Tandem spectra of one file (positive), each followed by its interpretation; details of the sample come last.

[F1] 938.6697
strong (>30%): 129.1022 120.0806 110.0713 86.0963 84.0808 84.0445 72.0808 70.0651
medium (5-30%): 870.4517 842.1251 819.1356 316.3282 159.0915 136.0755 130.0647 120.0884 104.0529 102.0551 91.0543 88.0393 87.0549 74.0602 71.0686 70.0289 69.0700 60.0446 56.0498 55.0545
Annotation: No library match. Formula: undetermined. Low-mass fragments fit 159.0915 C10H11N2+, 136.0755 C8H10NO+, 130.0647 C9H8N+, 129.1022 C6H13N2O+, 120.0806 C8H10N+, 110.0713 C5H8N3+, 102.0551 C4H8NO2+, 91.0543 C7H7+, 88.0393 C3H6NO2+, 87.0549 C3H7N2O+, 86.0963 C5H12N+, 84.0808 C5H10N+, 84.0445 C4H6NO+, 74.0602 C3H8NO+, 72.0808 C4H10N+, 70.0651 C4H8N+, 70.0289 C3H4NO+, 69.0700 C5H9+, 60.0446 C2H6NO+, 56.0498 C3H6N+, 55.0545 C4H7+. Retention 308 s.

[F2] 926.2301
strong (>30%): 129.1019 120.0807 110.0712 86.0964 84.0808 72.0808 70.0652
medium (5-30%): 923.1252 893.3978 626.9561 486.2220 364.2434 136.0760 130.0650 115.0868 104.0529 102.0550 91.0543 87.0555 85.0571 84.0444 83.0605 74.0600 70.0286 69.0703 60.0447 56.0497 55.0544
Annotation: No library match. Formula: undetermined. Low-mass fragments fit 136.0760 C8H10NO+, 130.0650 C9H8N+, 120.0807 C8H10N+, 115.0868 C5H11N2O+, 110.0712 C5H8N3+, 102.0550 C4H8NO2+, 91.0543 C7H7+, 87.0555 C3H7N2O+, 86.0964 C5H12N+, 84.0808 C5H10N+, 84.0444 C4H6NO+, 83.0605 C4H7N2+, 74.0600 C3H8NO+, 72.0808 C4H10N+, 70.0652 C4H8N+, 70.0286 C3H4NO+, 69.0703 C5H9+, 60.0447 C2H6NO+, 56.0497 C3H6N+, 55.0544 C4H7+. Retention 308 s.

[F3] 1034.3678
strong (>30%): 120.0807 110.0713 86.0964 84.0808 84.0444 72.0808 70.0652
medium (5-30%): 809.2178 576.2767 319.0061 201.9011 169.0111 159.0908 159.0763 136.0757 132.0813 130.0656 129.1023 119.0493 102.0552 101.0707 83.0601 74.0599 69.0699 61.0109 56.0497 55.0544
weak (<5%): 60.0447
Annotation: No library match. Formula: undetermined. Low-mass fragments fit 159.0763 C6H11N2O3+, 136.0757 C8H10NO+, 132.0813 C9H10N+, 130.0656 C9H8N+, 129.1023 C6H13N2O+, 120.0807 C8H10N+, 110.0713 C5H8N3+, 102.0552 C4H8NO2+, 101.0707 C4H9N2O+, 86.0964 C5H12N+, 84.0808 C5H10N+, 84.0444 C4H6NO+, 83.0601 C4H7N2+, 74.0599 C3H8NO+, 72.0808 C4H10N+, 70.0652 C4H8N+, 69.0699 C5H9+, 56.0497 C3H6N+, 55.0544 C4H7+. Retention 308 s.

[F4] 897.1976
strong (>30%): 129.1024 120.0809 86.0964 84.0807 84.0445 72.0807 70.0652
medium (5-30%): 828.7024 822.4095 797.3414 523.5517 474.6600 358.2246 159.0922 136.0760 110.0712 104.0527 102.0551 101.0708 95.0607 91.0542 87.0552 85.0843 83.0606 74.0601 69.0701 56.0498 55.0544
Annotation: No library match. Formula: undetermined. Low-mass fragments fit 159.0922 C10H11N2+, 136.0760 C8H10NO+, 129.1024 C6H13N2O+, 120.0809 C8H10N+, 110.0712 C5H8N3+, 102.0551 C4H8NO2+, 101.0708 C4H9N2O+, 95.0607 C5H7N2+, 91.0542 C7H7+, 87.0552 C3H7N2O+, 86.0964 C5H12N+, 84.0807 C5H10N+, 84.0445 C4H6NO+, 83.0606 C4H7N2+, 74.0601 C3H8NO+, 72.0807 C4H10N+, 70.0652 C4H8N+, 69.0701 C5H9+, 56.0498 C3H6N+, 55.0544 C4H7+. Retention 309 s.

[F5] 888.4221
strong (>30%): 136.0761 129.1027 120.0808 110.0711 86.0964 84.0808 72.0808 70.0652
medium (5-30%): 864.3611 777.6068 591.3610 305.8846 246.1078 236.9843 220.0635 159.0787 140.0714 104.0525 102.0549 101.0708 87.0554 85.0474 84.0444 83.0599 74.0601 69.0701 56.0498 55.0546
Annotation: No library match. Formula: undetermined. Low-mass fragments fit 136.0761 C8H10NO+, 129.1027 C6H13N2O+, 120.0808 C8H10N+, 110.0711 C5H8N3+, 102.0549 C4H8NO2+, 101.0708 C4H9N2O+, 87.0554 C3H7N2O+, 86.0964 C5H12N+, 84.0808 C5H10N+, 84.0444 C4H6NO+, 83.0599 C4H7N2+, 74.0601 C3H8NO+, 72.0808 C4H10N+, 70.0652 C4H8N+, 69.0701 C5H9+, 56.0498 C3H6N+, 55.0546 C4H7+. Retention 310 s.

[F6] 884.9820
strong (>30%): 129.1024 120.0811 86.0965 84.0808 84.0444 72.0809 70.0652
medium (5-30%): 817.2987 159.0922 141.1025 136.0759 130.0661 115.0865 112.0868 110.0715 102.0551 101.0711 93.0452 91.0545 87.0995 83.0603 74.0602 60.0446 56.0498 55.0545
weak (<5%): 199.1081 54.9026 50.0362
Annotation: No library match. Formula: undetermined. Low-mass fragments fit 159.0922 C10H11N2+, 141.1025 C7H13N2O+, 136.0759 C8H10NO+, 129.1024 C6H13N2O+, 120.0811 C8H10N+, 115.0865 C5H11N2O+, 112.0868 C5H10N3+, 110.0715 C5H8N3+, 102.0551 C4H8NO2+, 101.0711 C4H9N2O+, 93.0452 C5H5N2+, 91.0545 C7H7+, 86.0965 C5H12N+, 84.0808 C5H10N+, 84.0444 C4H6NO+, 83.0603 C4H7N2+, 74.0602 C3H8NO+, 72.0809 C4H10N+, 70.0652 C4H8N+, 60.0446 C2H6NO+, 56.0498 C3H6N+, 55.0545 C4H7+. Retention 310 s.

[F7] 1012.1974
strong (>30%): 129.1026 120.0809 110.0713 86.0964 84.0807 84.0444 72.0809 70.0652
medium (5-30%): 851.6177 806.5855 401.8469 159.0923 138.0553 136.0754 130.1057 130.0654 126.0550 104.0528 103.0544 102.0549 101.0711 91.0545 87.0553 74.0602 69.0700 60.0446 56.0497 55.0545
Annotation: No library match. Formula: undetermined. Low-mass fragments fit 159.0923 C10H11N2+, 138.0553 C7H8NO2+, 136.0754 C8H10NO+, 130.0654 C9H8N+, 129.1026 C6H13N2O+, 126.0550 C6H8NO2+, 120.0809 C8H10N+, 110.0713 C5H8N3+, 103.0544 C8H7+, 102.0549 C4H8NO2+, 101.0711 C4H9N2O+, 91.0545 C7H7+, 87.0553 C3H7N2O+, 86.0964 C5H12N+, 84.0807 C5H10N+, 84.0444 C4H6NO+, 74.0602 C3H8NO+, 72.0809 C4H10N+, 70.0652 C4H8N+, 69.0700 C5H9+, 60.0446 C2H6NO+, 56.0497 C3H6N+, 55.0545 C4H7+. Retention 310 s.

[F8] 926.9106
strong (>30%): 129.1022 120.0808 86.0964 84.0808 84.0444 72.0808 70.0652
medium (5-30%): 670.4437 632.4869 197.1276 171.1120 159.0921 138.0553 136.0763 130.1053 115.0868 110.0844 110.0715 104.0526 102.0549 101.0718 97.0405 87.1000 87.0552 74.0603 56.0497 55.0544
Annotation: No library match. Formula: undetermined. Low-mass fragments fit 159.0921 C10H11N2+, 138.0553 C7H8NO2+, 136.0763 C8H10NO+, 129.1022 C6H13N2O+, 120.0808 C8H10N+, 115.0868 C5H11N2O+, 110.0715 C5H8N3+, 102.0549 C4H8NO2+, 87.0552 C3H7N2O+, 86.0964 C5H12N+, 84.0808 C5H10N+, 84.0444 C4H6NO+, 74.0603 C3H8NO+, 72.0808 C4H10N+, 70.0652 C4H8N+, 56.0497 C3H6N+, 55.0544 C4H7+. Retention 310 s.

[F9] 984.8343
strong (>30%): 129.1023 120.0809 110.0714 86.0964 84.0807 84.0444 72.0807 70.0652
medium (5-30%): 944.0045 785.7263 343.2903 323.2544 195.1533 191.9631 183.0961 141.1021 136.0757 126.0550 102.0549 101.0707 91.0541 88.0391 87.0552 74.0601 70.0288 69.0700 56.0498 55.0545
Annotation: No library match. Formula: undetermined. Low-mass fragments fit 141.1021 C7H13N2O+, 136.0757 C8H10NO+, 129.1023 C6H13N2O+, 126.0550 C6H8NO2+, 120.0809 C8H10N+, 110.0714 C5H8N3+, 102.0549 C4H8NO2+, 101.0707 C4H9N2O+, 91.0541 C7H7+, 88.0391 C3H6NO2+, 87.0552 C3H7N2O+, 86.0964 C5H12N+, 84.0807 C5H10N+, 84.0444 C4H6NO+, 74.0601 C3H8NO+, 72.0807 C4H10N+, 70.0652 C4H8N+, 70.0288 C3H4NO+, 69.0700 C5H9+, 56.0498 C3H6N+, 55.0545 C4H7+. Retention 311 s.

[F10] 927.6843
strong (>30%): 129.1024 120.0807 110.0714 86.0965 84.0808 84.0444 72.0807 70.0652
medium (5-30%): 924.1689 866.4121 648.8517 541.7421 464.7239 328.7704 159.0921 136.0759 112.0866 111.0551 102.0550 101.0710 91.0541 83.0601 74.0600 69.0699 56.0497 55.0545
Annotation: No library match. Formula: undetermined. Low-mass fragments fit 159.0921 C10H11N2+, 136.0759 C8H10NO+, 129.1024 C6H13N2O+, 120.0807 C8H10N+, 112.0866 C5H10N3+, 111.0551 C5H7N2O+, 110.0714 C5H8N3+, 102.0550 C4H8NO2+, 101.0710 C4H9N2O+, 91.0541 C7H7+, 86.0965 C5H12N+, 84.0808 C5H10N+, 84.0444 C4H6NO+, 83.0601 C4H7N2+, 74.0600 C3H8NO+, 72.0807 C4H10N+, 70.0652 C4H8N+, 69.0699 C5H9+, 56.0497 C3H6N+, 55.0545 C4H7+. Retention 311 s.

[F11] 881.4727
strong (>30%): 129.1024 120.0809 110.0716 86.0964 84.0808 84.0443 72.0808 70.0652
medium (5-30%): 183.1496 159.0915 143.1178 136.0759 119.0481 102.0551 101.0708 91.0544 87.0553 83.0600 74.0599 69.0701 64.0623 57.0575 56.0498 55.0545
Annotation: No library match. Formula: undetermined. Low-mass fragments fit 159.0915 C10H11N2+, 143.1178 C7H15N2O+, 136.0759 C8H10NO+, 129.1024 C6H13N2O+, 120.0809 C8H10N+, 102.0551 C4H8NO2+, 101.0708 C4H9N2O+, 91.0544 C7H7+, 87.0553 C3H7N2O+, 86.0964 C5H12N+, 84.0808 C5H10N+, 84.0443 C4H6NO+, 83.0600 C4H7N2+, 74.0599 C3H8NO+, 72.0808 C4H10N+, 70.0652 C4H8N+, 69.0701 C5H9+, 56.0498 C3H6N+, 55.0545 C4H7+. Retention 312 s.

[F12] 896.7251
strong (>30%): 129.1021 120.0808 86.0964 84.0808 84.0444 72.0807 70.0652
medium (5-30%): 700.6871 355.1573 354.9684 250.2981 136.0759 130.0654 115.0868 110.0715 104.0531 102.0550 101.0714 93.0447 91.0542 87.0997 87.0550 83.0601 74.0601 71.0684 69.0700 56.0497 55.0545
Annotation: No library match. Formula: undetermined. Low-mass fragments fit 136.0759 C8H10NO+, 130.0654 C9H8N+, 129.1021 C6H13N2O+, 120.0808 C8H10N+, 115.0868 C5H11N2O+, 110.0715 C5H8N3+, 102.0550 C4H8NO2+, 101.0714 C4H9N2O+, 93.0447 C5H5N2+, 91.0542 C7H7+, 87.0550 C3H7N2O+, 86.0964 C5H12N+, 84.0808 C5H10N+, 84.0444 C4H6NO+, 83.0601 C4H7N2+, 74.0601 C3H8NO+, 72.0807 C4H10N+, 70.0652 C4H8N+, 69.0700 C5H9+, 56.0497 C3H6N+, 55.0545 C4H7+. Retention 312 s.

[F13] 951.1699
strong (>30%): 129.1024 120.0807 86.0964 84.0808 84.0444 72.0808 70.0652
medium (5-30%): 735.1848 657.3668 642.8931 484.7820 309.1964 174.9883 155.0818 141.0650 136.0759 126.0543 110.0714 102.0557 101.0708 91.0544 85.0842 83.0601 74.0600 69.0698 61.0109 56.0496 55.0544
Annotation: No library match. Formula: undetermined. Low-mass fragments fit 155.0818 C7H11N2O2+, 136.0759 C8H10NO+, 129.1024 C6H13N2O+, 120.0807 C8H10N+, 110.0714 C5H8N3+, 101.0708 C4H9N2O+, 91.0544 C7H7+, 86.0964 C5H12N+, 84.0808 C5H10N+, 84.0444 C4H6NO+, 83.0601 C4H7N2+, 74.0600 C3H8NO+, 72.0808 C4H10N+, 70.0652 C4H8N+, 69.0698 C5H9+, 56.0496 C3H6N+, 55.0544 C4H7+. Retention 312 s.

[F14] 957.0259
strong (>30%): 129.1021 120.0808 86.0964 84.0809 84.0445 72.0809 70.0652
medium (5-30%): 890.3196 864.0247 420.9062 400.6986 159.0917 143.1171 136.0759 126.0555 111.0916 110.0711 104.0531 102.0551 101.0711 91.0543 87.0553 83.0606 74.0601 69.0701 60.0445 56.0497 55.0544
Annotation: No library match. Formula: undetermined. Low-mass fragments fit 159.0917 C10H11N2+, 136.0759 C8H10NO+, 129.1021 C6H13N2O+, 126.0555 C6H8NO2+, 120.0808 C8H10N+, 111.0916 C6H11N2+, 110.0711 C5H8N3+, 102.0551 C4H8NO2+, 101.0711 C4H9N2O+, 91.0543 C7H7+, 87.0553 C3H7N2O+, 86.0964 C5H12N+, 84.0809 C5H10N+, 84.0445 C4H6NO+, 83.0606 C4H7N2+, 74.0601 C3H8NO+, 72.0809 C4H10N+, 70.0652 C4H8N+, 69.0701 C5H9+, 60.0445 C2H6NO+, 56.0497 C3H6N+, 55.0544 C4H7+. Retention 313 s.

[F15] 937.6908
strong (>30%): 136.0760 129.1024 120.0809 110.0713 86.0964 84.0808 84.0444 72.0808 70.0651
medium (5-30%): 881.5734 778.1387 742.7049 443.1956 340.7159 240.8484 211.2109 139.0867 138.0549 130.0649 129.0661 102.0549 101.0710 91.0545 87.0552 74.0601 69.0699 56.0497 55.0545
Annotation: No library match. Formula: undetermined. Low-mass fragments fit 139.0867 C7H11N2O+, 138.0549 C7H8NO2+, 136.0760 C8H10NO+, 130.0649 C9H8N+, 129.1024 C6H13N2O+, 129.0661 C5H9N2O2+, 120.0809 C8H10N+, 110.0713 C5H8N3+, 102.0549 C4H8NO2+, 101.0710 C4H9N2O+, 91.0545 C7H7+, 87.0552 C3H7N2O+, 86.0964 C5H12N+, 84.0808 C5H10N+, 84.0444 C4H6NO+, 74.0601 C3H8NO+, 72.0808 C4H10N+, 70.0651 C4H8N+, 69.0699 C5H9+, 56.0497 C3H6N+, 55.0545 C4H7+. Retention 313 s.

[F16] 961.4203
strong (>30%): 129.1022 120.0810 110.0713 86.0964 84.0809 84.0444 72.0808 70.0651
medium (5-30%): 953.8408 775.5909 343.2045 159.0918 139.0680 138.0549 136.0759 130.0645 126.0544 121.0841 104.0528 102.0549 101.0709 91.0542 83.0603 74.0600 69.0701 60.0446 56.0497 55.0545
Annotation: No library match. Formula: undetermined. Low-mass fragments fit 159.0918 C10H11N2+, 138.0549 C7H8NO2+, 136.0759 C8H10NO+, 130.0645 C9H8N+, 129.1022 C6H13N2O+, 120.0810 C8H10N+, 110.0713 C5H8N3+, 102.0549 C4H8NO2+, 101.0709 C4H9N2O+, 91.0542 C7H7+, 86.0964 C5H12N+, 84.0809 C5H10N+, 84.0444 C4H6NO+, 83.0603 C4H7N2+, 74.0600 C3H8NO+, 72.0808 C4H10N+, 70.0651 C4H8N+, 69.0701 C5H9+, 60.0446 C2H6NO+, 56.0497 C3H6N+, 55.0545 C4H7+. Retention 313 s.

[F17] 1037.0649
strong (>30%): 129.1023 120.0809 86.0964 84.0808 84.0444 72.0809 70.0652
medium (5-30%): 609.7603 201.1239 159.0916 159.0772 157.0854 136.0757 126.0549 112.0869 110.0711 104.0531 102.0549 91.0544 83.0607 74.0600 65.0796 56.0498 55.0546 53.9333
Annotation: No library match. Formula: undetermined. Low-mass fragments fit 159.0916 C10H11N2+, 136.0757 C8H10NO+, 129.1023 C6H13N2O+, 126.0549 C6H8NO2+, 120.0809 C8H10N+, 112.0869 C5H10N3+, 110.0711 C5H8N3+, 102.0549 C4H8NO2+, 91.0544 C7H7+, 86.0964 C5H12N+, 84.0808 C5H10N+, 84.0444 C4H6NO+, 83.0607 C4H7N2+, 74.0600 C3H8NO+, 72.0809 C4H10N+, 70.0652 C4H8N+, 56.0498 C3H6N+, 55.0546 C4H7+. Retention 314 s.

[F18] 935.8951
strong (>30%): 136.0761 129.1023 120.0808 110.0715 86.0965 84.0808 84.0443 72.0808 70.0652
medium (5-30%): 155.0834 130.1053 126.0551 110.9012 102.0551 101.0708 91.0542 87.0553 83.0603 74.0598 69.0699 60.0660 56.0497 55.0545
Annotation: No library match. Formula: undetermined. Low-mass fragments fit 136.0761 C8H10NO+, 129.1023 C6H13N2O+, 126.0551 C6H8NO2+, 120.0808 C8H10N+, 110.0715 C5H8N3+, 102.0551 C4H8NO2+, 101.0708 C4H9N2O+, 91.0542 C7H7+, 87.0553 C3H7N2O+, 86.0965 C5H12N+, 84.0808 C5H10N+, 84.0443 C4H6NO+, 83.0603 C4H7N2+, 74.0598 C3H8NO+, 72.0808 C4H10N+, 70.0652 C4H8N+, 69.0699 C5H9+, 56.0497 C3H6N+, 55.0545 C4H7+. Retention 314 s.

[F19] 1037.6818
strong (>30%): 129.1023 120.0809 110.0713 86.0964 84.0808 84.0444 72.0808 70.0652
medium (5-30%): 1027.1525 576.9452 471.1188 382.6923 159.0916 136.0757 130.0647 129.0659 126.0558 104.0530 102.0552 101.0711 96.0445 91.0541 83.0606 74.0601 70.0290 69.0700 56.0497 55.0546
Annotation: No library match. Formula: undetermined. Low-mass fragments fit 159.0916 C10H11N2+, 136.0757 C8H10NO+, 130.0647 C9H8N+, 129.1023 C6H13N2O+, 129.0659 C5H9N2O2+, 120.0809 C8H10N+, 110.0713 C5H8N3+, 102.0552 C4H8NO2+, 101.0711 C4H9N2O+, 96.0445 C5H6NO+, 91.0541 C7H7+, 86.0964 C5H12N+, 84.0808 C5H10N+, 84.0444 C4H6NO+, 83.0606 C4H7N2+, 74.0601 C3H8NO+, 72.0808 C4H10N+, 70.0652 C4H8N+, 70.0290 C3H4NO+, 69.0700 C5H9+, 56.0497 C3H6N+, 55.0546 C4H7+. Retention 314 s.

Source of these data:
Instrument: Q Exactive
Study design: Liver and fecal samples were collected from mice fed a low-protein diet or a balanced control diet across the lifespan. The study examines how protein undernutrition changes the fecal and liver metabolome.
Run type: blank
Study: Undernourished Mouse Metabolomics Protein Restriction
